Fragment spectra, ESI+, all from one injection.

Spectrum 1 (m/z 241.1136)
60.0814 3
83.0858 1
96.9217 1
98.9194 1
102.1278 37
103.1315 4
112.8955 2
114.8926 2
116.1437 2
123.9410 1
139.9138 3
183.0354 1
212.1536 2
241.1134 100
Fragments with one fitting formula: 60.0814 C3H10N+. No formula scored well. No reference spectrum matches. The spectrum may be mixed. RT = 7.2 min Collision energy 40.

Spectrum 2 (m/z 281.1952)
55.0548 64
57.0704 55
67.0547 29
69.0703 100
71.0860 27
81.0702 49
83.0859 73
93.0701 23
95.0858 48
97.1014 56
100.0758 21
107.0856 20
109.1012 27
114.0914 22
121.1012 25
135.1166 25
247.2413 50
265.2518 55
Tentative composition C13H29O6+. The spectrum may be mixed. RT = 7.2 min Collision energy 40.
Peak assignments: m/z 55.0548 C4H7+; m/z 57.0704 C4H9+; m/z 67.0547 C5H7+; m/z 69.0703 C5H9+; m/z 71.0860 C5H11+; m/z 81.0702 C6H9+; m/z 83.0859 C6H11+; m/z 93.0701 C7H9+; m/z 95.0858 C7H11+; m/z 97.1014 C7H13+; m/z 107.0856 C8H11+; m/z 109.1012 C8H13+; m/z 121.1012 C9H13+; m/z 135.1166 C10H15+

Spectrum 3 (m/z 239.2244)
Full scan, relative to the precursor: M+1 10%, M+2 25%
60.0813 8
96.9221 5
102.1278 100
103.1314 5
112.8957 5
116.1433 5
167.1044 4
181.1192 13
Fragments with one fitting formula: 116.1433 C7H18N+, 102.1278 C6H16N+, 60.0813 C3H10N+. No formula scored well. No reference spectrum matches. RT = 7.2 min Collision energy 40.

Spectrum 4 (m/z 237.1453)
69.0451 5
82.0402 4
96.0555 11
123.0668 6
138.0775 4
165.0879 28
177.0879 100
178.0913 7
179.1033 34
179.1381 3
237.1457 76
Fragments with one fitting formula: 123.0668 C5H7N4+, 96.0555 C4H6N3+. No formula scored well. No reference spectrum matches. RT = 7.2 min Collision energy 40.

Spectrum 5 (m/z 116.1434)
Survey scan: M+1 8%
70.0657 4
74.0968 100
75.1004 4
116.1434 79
Ion C7H18N+, likely [M+H]+ of C7H17N; structure open. RT = 7.2 min Collision energy 40.
Possible structures for C7H17N [M+H]+ (probability): Butylisopropylamine, CCCCNC(C)C, p=0.17; methanidyl(dipropyl)azanium, [CH2-][NH+](CCC)CCC, p=0.03; not listed, p=0.80
Peak assignments: m/z 74.0968 C4H12N+ (loss of C3H6); m/z 116.1434 C7H18N+ precursor

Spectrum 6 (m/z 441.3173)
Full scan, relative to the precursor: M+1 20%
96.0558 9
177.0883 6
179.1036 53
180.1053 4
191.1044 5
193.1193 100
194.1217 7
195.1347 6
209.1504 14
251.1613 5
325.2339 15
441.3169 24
Fragments with one fitting formula: 96.0558 C4H6N3+. Tentative formulas, best first: C21H41N6O4+ (score 0.38, explains 82%). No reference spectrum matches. RT = 7.3 min Collision energy 40.

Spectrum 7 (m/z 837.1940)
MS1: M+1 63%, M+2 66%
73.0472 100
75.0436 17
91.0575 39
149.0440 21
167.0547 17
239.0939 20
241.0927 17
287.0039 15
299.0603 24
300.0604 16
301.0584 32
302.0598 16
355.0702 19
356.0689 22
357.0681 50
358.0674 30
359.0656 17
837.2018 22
Fragments with one fitting formula: 75.0436 C3H7O2+. No formula scored well. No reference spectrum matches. RT = 7.3 min Collision energy 40.

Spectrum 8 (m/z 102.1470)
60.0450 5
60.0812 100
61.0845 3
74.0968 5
No formula scored well. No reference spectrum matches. The spectrum may be mixed. RT = 7.3 min Collision energy 40.

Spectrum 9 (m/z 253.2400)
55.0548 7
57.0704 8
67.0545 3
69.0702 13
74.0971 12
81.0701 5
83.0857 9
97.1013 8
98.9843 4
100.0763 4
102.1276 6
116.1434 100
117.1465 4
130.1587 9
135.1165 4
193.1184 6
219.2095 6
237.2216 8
Fragments with one fitting formula: 130.1587 C8H20N+, 116.1434 C7H18N+, 102.1276 C6H16N+. No formula scored well. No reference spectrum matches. RT = 7.3 min Collision energy 40.

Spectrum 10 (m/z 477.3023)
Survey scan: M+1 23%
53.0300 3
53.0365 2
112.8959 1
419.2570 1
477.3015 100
Composition C22H46NaO9+; not identified further. Another ion of the same compound would help confirm this. RT = 7.3 min Collision energy 40.

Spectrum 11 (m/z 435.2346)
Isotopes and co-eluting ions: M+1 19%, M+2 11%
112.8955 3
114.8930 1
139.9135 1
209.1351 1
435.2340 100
Tentative composition C19H40KO8+. Another ion of the same compound would help confirm this. RT = 7.3 min Collision energy 40.

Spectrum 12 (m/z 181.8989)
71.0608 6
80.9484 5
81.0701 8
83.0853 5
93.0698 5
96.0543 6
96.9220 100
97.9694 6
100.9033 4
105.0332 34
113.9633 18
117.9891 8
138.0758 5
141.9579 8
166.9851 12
Likely inorganic or metal-containing ion. RT = 7.3 min Collision energy 40.

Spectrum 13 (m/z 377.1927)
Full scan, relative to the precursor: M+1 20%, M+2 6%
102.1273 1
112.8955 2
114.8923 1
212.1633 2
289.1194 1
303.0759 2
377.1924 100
Composition C16H34KO7+; not identified further. Another ion of the same compound would help confirm this. RT = 7.4 min Collision energy 40.

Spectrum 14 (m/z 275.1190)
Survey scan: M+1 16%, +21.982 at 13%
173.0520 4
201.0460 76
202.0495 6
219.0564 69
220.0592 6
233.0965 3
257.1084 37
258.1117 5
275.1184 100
Losses from the precursor: H2O to 257.1084, C4H8 to 219.0564. Tentative formulas, best first: C16H20O2P+ (score 0.95, explains 57%). If right, neutral C16H19O2P, [M+H]+. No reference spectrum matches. RT = 7.4 min Collision energy 40.

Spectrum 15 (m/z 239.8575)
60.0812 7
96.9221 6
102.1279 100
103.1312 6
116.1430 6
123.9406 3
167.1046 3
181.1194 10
No formula scored well. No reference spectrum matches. The spectrum may be mixed. RT = 7.4 min Collision energy 40.

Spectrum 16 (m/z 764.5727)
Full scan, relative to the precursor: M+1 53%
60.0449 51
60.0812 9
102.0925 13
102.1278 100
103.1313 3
Fragments with one fitting formula: 102.1278 C6H16N+, 60.0812 C3H10N+, 60.0449 C2H6NO+. No formula scored well. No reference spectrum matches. RT = 7.4 min Collision energy 40.

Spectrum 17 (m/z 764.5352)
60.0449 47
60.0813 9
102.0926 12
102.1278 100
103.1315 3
Fragments with one fitting formula: 102.1278 C6H16N+, 60.0813 C3H10N+, 60.0449 C2H6NO+. No formula scored well. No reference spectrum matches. The spectrum may be mixed. RT = 7.4 min Collision energy 40.

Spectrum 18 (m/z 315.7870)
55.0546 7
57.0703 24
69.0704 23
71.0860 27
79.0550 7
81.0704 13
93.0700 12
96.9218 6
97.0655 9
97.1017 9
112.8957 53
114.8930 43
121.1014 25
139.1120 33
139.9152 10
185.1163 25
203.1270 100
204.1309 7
Fragments with one fitting formula: 97.1017 C7H13+, 93.0700 C7H9+, 81.0704 C6H9+, 71.0860 C5H11+, 69.0704 C5H9+, 57.0703 C4H9+, 55.0546 C4H7+. No formula scored well. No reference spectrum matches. RT = 7.4 min Collision energy 40.

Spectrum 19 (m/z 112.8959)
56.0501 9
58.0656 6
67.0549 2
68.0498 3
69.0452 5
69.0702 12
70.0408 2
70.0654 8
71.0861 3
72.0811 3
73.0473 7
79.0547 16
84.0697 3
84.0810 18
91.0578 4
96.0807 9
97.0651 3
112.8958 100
No formula scored well. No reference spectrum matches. RT = 7.4 min Collision energy 40.

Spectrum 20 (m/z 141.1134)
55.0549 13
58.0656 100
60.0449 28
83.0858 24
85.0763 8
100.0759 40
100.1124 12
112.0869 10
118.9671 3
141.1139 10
Likely Methenamine, C1N2CN3CN1CN(C2)C3 (C6H12N4, [M+H]+). Class: Diazinanes. RT = 7.4 min Collision energy 40.
Possible structures for C6H12N4 [M+H]+ (probability): Methenamine, C1N2CN3CN1CN(C2)C3, p=0.86; not listed, p=0.14
Peak assignments: m/z 55.0549 C4H7+ (loss of C2H6N4); m/z 58.0656 C3H8N+ (loss of C3H5N3); m/z 85.0763 C4H9N2+ (loss of C2H4N2); m/z 112.0869 C5H10N3+ (loss of CH3N); m/z 141.1139 C6H13N4+ precursor

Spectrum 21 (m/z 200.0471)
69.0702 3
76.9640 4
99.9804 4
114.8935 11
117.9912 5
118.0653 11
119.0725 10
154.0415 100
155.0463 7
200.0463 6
Tentatively Fenclonine, NC(Cc1ccc(Cl)cc1)C(=O)O (C9H10ClNO2, [M+H]+). RT = 7.4 min Collision energy 40.
Possible structures for C9H10ClNO2 [M+H]+ (probability): Fenclonine, NC(Cc1ccc(Cl)cc1)C(=O)O, p=0.53; 2-Chloro-phenylalanine, NC(Cc1ccccc1Cl)C(=O)O, p=0.07; 3-chloro-phenylalanine, NC(Cc1cccc(Cl)c1)C(=O)O, p=0.05; not listed, p=0.35
Peak assignments: m/z 118.0653 C8H8N+ (loss of CH3ClO2); m/z 119.0725 C8H9N+•; m/z 154.0415 C8H9ClN+ (loss of CH2O2); m/z 200.0463 C9H11ClNO2+ precursor

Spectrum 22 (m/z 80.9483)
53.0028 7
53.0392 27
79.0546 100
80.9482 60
No formula scored well. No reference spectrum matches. RT = 7.4 min Collision energy 40.

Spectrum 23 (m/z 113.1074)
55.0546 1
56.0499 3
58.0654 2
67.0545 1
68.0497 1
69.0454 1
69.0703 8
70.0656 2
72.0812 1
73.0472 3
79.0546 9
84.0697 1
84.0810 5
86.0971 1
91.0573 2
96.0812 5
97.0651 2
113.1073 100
Ion C6H13N2+, likely [M+H]+ of C6H12N2; structure open. The spectrum may be mixed. RT = 7.4 min Collision energy 40.
Peak assignments: m/z 55.0546 C4H7+ (loss of C2H6N2); m/z 56.0499 C3H6N+ (loss of C3H7N); m/z 58.0654 C3H8N+ (loss of C3H5N); m/z 67.0545 C5H7+ (loss of CH6N2); m/z 68.0497 C4H6N+ (loss of C2H7N); m/z 69.0454 C3H5N2+ (loss of C3H8); m/z 69.0703 C5H9+ (loss of CH4N2); m/z 70.0656 C4H8N+ (loss of C2H5N); m/z 72.0812 C4H10N+ (loss of C2H3N); m/z 84.0810 C5H10N+ (loss of CH3N); m/z 86.0971 C5H12N+ (loss of HCN); m/z 96.0812 C6H10N+ (loss of NH3); m/z 113.1073 C6H13N2+ precursor

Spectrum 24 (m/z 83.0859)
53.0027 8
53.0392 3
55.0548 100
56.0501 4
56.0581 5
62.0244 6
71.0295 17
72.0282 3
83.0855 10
Losses from the precursor: C2H4 to 55.0548. Fragments with one fitting formula: 55.0548 C4H7+. No formula scored well. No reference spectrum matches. The spectrum may be mixed. RT = 7.4 min Collision energy 40.

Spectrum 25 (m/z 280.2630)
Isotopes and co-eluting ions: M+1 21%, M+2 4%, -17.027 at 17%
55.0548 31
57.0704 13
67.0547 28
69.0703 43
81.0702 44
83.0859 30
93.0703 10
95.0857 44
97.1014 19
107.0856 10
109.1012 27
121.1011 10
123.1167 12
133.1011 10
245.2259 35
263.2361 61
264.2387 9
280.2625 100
Composition C18H34NO+; not identified further. RT = 7.4 min Collision energy 40.
Peak assignments: m/z 55.0548 C4H7+; m/z 57.0704 C4H9+; m/z 67.0547 C5H7+; m/z 69.0703 C5H9+; m/z 81.0702 C6H9+; m/z 83.0859 C6H11+; m/z 93.0703 C7H9+; m/z 95.0857 C7H11+; m/z 97.1014 C7H13+; m/z 107.0856 C8H11+; m/z 109.1012 C8H13+; m/z 121.1011 C9H13+; m/z 123.1167 C9H15+; m/z 133.1011 C10H13+; m/z 245.2259 C18H29+ (loss of H2O + NH3); m/z 280.2625 C18H34NO+ precursor

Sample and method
Source: Homo sapiens
Instrument: Thermo Orbitrap Exploris 120
Sample metadata: material: whole blood; method: positive ion mode, C18; chromatography: Reversed phase; ACQUITY UPLC BEH C18 (100 x 2.1mm,1.7um)
Project: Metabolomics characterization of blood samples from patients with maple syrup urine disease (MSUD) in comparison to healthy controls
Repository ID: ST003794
